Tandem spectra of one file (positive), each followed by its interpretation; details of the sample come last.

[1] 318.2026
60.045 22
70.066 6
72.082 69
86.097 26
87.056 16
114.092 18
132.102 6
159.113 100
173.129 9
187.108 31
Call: [M+H]+ of C14H27N3O5; a weak lead is Ser-Val-Leu, CC(C)CC(NC(=O)C(NC(=O)C(N)CO)C(C)C)C(=O)O or something close to it. Confidence 0.51. CE 27.5.
Peak formulas, by exact mass: 60.045 C2H6NO+; 70.066 C4H8N+; 72.082 C4H10N+; 86.097 C5H12N+; 87.056 C3H7N2O+; 114.092 C6H12NO+; 132.102 C6H14NO2+ loss of C8H14N2O3; 159.113 C7H15N2O2+ loss of C7H13NO3; 173.129 C8H17N2O2+ loss of C6H11NO3; 187.108 C8H15N2O3+ loss of C6H13NO2
Structure candidates for C14H27N3O5 [M+H]+, most likely first: Ser-Val-Ile, CCC(C)C(NC(=O)C(NC(=O)C(N)CO)C(C)C)C(=O)O, p=0.20; Ser-Val-Leu, CC(C)CC(NC(=O)C(NC(=O)C(N)CO)C(C)C)C(=O)O, p=0.15; Ser-Leu-Val, CC(C)CC(NC(=O)C(N)CO)C(=O)NC(C(=O)O)C(C)C, p=0.07; none of these, p=0.58

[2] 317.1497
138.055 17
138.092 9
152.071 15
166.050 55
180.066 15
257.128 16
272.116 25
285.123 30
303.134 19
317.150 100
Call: Ion C17H21N2O4+, likely [M+H]+ of C17H20N2O4; structure open. Confidence 0.70. CE 27.5.
Peak formulas, by exact mass: 138.055 C7H8NO2+ loss of C10H13NO2; 138.092 C8H12NO+ loss of C9H9NO3; 152.071 C8H10NO2+ loss of C9H11NO2; 166.050 C8H8NO3+ loss of C9H13NO; 180.066 C9H10NO3+ loss of C8H11NO; 257.128 C15H17N2O2+ loss of C2H4O2; 272.116 C15H16N2O3+•; 285.123 C16H17N2O3+ loss of CH4O; 303.134 C16H19N2O4+ loss of CH2; 317.150 C17H21N2O4+ (precursor)

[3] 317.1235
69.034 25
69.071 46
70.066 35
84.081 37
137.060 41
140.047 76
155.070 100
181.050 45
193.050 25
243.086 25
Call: Precursor loses C6H10O5 to 155.070, C6H12O6 to 137.060. Small ions: 155.070 C8H11O3+. No formula scored well. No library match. CE 27.5.

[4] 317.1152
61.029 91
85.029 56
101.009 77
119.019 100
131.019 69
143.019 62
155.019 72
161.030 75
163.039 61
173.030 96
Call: Small ions: 85.029 C4H5O2+. No formula scored well. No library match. CE 27.5.

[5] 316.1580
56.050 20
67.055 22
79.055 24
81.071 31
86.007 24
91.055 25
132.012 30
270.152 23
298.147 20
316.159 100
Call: Ion C15H26NO4S+, likely [M+H]+ of C15H25NO4S; structure open. Confidence 0.74. CE 27.5.
Peak formulas, by exact mass: 56.050 C3H6N+; 67.055 C5H7+; 79.055 C6H7+; 81.071 C6H9+; 86.007 C3H4NS+; 91.055 C7H7+; 132.012 C4H6NO2S+ loss of C11H20O2; 270.152 C14H24NO2S+ loss of CH2O2; 298.147 C15H24NO3S+ loss of H2O; 316.159 C15H26NO4S+ (precursor)
Structure candidates for C15H25NO4S [M+H]+, most likely first: O=C(O)CCCCCCC=CCCC1NC(C(=O)O)CS1 (in silico), p=0.13; none of these, p=0.87

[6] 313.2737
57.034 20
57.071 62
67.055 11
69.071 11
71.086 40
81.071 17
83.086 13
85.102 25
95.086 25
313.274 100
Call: Likely the lipid MG 16:0 (C19H38O4, [M+H-H2O]+). Confidence 0.84. CE 27.5.
Peak formulas, by exact mass: 57.034 C3H5O+; 57.071 C4H9+; 67.055 C5H7+; 69.071 C5H9+; 71.086 C5H11+; 81.071 C6H9+; 83.086 C6H11+; 85.102 C6H13+; 95.086 C7H11+; 313.274 C19H37O3+ (precursor)

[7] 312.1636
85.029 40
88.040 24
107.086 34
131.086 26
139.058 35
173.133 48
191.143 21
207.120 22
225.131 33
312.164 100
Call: Formula candidates: C16H26NO3S+ (score 0.61, explains 70%). Assuming C16H26NO3S+: main product ions: 225.131 C13H21OS+, 207.120 C13H19S+, 191.143 C13H19O+, 173.133 C13H17+, 139.058 C8H11S+, 131.086 C10H11+, 107.086 C8H11+, 88.040 C3H6NO2+, 85.029 C4H5O2+. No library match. CE 27.5.

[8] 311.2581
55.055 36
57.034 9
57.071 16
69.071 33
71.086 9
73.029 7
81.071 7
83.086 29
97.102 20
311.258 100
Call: Tentatively the lipid MG 16:1 (C19H36O4, [M+H-H2O]+). Confidence 0.52. CE 27.5.
Peak formulas, by exact mass: 55.055 C4H7+; 57.034 C3H5O+; 57.071 C4H9+; 69.071 C5H9+; 71.086 C5H11+; 73.029 C3H5O2+; 81.071 C6H9+; 83.086 C6H11+; 97.102 C7H13+; 311.258 C19H35O3+ (precursor)

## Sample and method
Source given for the study: Ficus carica
MS platform: Q Exactive
Title: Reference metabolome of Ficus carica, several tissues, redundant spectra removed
